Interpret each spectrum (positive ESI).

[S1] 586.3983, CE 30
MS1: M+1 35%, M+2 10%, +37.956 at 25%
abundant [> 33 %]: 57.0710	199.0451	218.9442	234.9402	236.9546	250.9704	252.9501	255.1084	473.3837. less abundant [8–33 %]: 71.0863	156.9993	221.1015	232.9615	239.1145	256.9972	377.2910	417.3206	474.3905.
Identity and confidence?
Fragments with one fitting formula: 71.0863 C5H11+. Retention time: 1077 s.

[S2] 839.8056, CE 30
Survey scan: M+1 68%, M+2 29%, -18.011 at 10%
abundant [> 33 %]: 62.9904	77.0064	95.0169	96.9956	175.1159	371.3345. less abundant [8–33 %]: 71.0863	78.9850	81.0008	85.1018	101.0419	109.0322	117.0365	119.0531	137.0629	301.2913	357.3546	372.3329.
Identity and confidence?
Fragments with one fitting formula: 85.1018 C6H13+, 71.0863 C5H11+. Retention time: 1078 s.

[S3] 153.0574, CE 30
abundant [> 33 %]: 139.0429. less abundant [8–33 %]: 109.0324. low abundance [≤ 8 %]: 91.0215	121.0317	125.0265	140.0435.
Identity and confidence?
Reads as metal adduct ion. Retention time: 1080 s.

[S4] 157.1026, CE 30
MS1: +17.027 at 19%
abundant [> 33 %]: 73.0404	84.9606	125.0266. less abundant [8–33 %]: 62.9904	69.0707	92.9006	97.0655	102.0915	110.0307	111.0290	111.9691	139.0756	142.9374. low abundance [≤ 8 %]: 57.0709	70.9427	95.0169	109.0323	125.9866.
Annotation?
No annotation. Retention time: 1081 s.

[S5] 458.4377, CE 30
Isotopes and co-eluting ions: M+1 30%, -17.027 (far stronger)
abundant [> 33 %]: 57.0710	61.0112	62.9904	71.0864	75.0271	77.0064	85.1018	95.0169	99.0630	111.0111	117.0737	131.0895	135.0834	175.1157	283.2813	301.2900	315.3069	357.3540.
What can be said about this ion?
Fragments with one fitting formula: 85.1018 C6H13+. Retention time: 1081 s.

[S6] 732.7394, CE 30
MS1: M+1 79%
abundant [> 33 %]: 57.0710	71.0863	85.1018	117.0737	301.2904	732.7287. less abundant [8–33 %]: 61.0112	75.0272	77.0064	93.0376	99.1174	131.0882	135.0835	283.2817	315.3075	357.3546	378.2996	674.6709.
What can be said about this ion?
Fragments with one fitting formula: 99.1174 C7H15+, 85.1018 C6H13+, 71.0863 C5H11+. Retention time: 1082 s.

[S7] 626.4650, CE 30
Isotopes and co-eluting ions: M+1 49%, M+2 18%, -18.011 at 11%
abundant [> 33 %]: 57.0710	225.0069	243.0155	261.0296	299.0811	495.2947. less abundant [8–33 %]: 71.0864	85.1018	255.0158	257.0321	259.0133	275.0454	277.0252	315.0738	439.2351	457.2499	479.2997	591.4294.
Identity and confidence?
Fragments with one fitting formula: 85.1018 C6H13+. Retention time: 1082 s.

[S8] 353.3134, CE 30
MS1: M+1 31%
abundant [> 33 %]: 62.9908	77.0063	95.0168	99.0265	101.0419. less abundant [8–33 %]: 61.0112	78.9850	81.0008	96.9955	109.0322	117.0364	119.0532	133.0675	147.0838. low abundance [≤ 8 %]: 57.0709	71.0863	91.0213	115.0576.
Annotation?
Fragments with one fitting formula: 71.0863 C5H11+. Retention time: 1082 s.

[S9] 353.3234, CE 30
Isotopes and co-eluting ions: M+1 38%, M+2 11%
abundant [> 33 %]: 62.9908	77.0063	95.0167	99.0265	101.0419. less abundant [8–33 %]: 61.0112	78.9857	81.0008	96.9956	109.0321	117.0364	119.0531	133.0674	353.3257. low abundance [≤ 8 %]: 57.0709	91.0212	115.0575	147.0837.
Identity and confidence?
No annotation. Retention time: 1085 s.

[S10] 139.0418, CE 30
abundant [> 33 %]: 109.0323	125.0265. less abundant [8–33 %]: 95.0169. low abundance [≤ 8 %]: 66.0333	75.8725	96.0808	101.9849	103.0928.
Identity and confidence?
Precursor loses CH2O to 109.0323. Retention time: 1086 s.

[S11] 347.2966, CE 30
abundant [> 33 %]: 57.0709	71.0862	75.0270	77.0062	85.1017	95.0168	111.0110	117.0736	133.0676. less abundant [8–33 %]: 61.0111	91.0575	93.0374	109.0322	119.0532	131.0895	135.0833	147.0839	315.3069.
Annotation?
Ion formula probably C23H39O2+. Some main peaks are unassigned, so the spectrum may be mixed. Retention time: 1086 s.

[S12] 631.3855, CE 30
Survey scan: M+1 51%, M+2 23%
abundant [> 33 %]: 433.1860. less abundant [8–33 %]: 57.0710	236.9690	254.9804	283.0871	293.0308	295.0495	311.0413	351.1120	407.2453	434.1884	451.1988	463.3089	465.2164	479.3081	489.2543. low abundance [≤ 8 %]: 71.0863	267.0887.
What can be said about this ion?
Fragments with one fitting formula: 71.0863 C5H11+. Retention time: 1086 s.

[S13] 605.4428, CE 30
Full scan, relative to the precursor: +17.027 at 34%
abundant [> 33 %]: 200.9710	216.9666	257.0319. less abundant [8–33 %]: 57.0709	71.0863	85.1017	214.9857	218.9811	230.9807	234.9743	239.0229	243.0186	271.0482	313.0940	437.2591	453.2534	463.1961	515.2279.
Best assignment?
Fragments with one fitting formula: 85.1017 C6H13+, 71.0863 C5H11+. Retention time: 1086 s.

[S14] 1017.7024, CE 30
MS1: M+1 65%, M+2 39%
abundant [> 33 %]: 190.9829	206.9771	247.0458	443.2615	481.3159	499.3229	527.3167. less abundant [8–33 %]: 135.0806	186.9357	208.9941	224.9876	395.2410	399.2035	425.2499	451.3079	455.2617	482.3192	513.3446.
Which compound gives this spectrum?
Fragments with one fitting formula: 135.0806 C9H11O+. Retention time: 1086 s.

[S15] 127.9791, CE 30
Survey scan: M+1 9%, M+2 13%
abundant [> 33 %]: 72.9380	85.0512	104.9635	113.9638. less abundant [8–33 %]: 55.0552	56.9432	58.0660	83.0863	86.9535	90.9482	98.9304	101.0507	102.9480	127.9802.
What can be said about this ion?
Reads as inorganic or metal-containing ion. Retention time: 1087 s.

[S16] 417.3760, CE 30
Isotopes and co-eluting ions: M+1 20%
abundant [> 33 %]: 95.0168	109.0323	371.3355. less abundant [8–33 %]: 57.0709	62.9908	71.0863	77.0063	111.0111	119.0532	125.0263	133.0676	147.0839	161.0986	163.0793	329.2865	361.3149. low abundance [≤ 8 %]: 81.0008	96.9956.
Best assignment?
Precursor loses C2H6O to 371.3355, C4H8 to 361.3149. Fragments with one fitting formula: 71.0863 C5H11+. Retention time: 1089 s.

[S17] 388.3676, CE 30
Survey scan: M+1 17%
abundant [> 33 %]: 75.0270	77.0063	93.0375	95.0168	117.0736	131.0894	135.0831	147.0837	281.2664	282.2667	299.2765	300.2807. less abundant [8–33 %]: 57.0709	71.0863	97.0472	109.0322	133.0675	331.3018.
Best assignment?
Fragments with one fitting formula: 71.0863 C5H11+. Retention time: 1090 s.

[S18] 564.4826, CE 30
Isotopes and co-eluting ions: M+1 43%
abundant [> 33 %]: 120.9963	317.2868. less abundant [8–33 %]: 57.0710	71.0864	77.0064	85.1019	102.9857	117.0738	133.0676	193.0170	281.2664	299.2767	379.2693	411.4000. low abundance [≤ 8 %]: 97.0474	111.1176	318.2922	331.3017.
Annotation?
Fragments with one fitting formula: 111.1176 C8H15+, 85.1019 C6H13+. Retention time: 1091 s.

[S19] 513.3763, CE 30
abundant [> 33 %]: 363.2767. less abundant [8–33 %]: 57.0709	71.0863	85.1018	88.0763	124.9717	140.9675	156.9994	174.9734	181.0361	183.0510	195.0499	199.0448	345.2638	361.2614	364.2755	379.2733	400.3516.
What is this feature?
Fragments with one fitting formula: 88.0763 C4H10NO+, 85.1018 C6H13+, 71.0863 C5H11+. Retention time: 1092 s.

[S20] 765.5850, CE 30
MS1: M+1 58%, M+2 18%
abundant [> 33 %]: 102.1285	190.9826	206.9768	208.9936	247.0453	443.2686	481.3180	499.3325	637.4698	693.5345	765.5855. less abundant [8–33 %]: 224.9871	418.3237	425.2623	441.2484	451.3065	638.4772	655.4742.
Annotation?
Fragments with one fitting formula: 102.1285 C6H16N+. Retention time: 1092 s.

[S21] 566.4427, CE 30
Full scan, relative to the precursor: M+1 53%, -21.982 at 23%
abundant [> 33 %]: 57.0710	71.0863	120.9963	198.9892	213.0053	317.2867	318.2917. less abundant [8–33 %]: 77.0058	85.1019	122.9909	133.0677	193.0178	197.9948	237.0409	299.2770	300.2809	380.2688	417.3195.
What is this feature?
Fragments with one fitting formula: 85.1019 C6H13+, 71.0863 C5H11+. Retention time: 1094 s.

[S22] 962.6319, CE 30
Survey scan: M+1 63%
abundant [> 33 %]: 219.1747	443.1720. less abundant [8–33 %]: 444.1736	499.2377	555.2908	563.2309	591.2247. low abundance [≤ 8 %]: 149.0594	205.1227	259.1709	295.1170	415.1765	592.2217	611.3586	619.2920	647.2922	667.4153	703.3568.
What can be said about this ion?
Tentatively CC(C)(C)c1cc(CCC(=O)OCC(COC=O)(COC(=O)CCc2cc(C(C)(C)C)c(O)c(C(C)(C)C)c2)COC(=O)CCc2cc(C(C)(C)C)c(O)c(C(C)(C)C)c2)cc(C(C)(C)C)c1O (C57H84O11, [M+NH4]+). Retention time: 1098 s.
Assigned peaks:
205.1227 C13H17O2+
219.1747 C15H23O+
443.1720 C24H27O8+
499.2377 C31H33NO5+•
563.2309 C32H35O9+
Possible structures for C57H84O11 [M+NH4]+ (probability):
CC(C)(C)c1cc(CCC(=O)OCC(COC=O)(COC(=O)CCc2cc(C(C)(C)C)c(O)c(C(C)(C)C)c2)COC(=O)CCc2cc(C(C)(C)C)c(O)c(C(C)(C)C)c2)cc(C(C)(C)C)c1O 0.58
other 0.42

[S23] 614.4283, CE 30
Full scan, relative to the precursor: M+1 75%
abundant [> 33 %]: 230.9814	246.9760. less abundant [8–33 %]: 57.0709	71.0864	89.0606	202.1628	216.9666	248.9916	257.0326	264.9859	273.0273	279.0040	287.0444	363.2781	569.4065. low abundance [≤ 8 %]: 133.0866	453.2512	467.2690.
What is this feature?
Fragments with one fitting formula: 133.0866 C6H13O3+. Retention time: 1098 s.

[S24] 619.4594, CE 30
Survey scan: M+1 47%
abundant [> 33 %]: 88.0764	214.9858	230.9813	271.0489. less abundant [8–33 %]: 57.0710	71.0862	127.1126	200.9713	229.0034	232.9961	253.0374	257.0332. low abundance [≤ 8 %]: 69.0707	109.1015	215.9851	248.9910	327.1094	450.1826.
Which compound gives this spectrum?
Fragments with one fitting formula: 127.1126 C8H15O+, 109.1015 C8H13+, 88.0764 C4H10NO+, 71.0862 C5H11+. Retention time: 1099 s.

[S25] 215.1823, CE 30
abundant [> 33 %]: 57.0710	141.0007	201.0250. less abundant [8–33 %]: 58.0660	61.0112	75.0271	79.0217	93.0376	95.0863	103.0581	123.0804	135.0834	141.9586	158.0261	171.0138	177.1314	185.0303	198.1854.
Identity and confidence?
No confident match or formula. Retention time: 1100 s.

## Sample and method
Species: Homo sapiens
Mass spectrometer: Agilent 6545 QTOF
Sample metadata: strain: MDA-MB-231; genotype: control (empty vector); extract: 80% methanol; material: breast cancer cells; chromatography: Reversed phase; Agilent InfityLab Poroshell 120 SB-C18 (100 x 2.1mm, 2.7um)
Title: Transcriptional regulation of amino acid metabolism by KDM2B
